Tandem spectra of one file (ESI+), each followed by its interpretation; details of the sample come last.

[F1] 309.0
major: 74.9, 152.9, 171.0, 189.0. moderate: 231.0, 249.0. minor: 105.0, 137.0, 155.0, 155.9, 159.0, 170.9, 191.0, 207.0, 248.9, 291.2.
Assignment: Likely inorganic or metal-containing ion. Estimated probability 0.80. It comes off at 3.6 min.

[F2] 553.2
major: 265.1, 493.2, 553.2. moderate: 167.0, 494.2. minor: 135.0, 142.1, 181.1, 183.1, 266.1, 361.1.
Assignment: Ion formula probably C28H34NaO10+. This ion alone may not settle the call. Estimated probability 0.61. It comes off at 3.6 min.

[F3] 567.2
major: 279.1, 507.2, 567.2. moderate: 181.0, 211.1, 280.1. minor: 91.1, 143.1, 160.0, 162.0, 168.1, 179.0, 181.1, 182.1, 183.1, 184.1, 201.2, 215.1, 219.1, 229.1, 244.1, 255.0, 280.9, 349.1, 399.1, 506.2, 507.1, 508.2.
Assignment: Tentatively COC(=O)C=CC12COC(C)(C)C1C(O)C(OC(C)=O)C1(C)C2CCC2(C)C(c3ccoc3)OC(=O)C3OC321 (C29H36O10, [M+Na]+). This ion alone may not settle the call. Estimated probability 0.55. It comes off at 3.7 min.

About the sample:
Acquired on: Maxis II HD Bruker q-TOF
Run type: standard
Dataset: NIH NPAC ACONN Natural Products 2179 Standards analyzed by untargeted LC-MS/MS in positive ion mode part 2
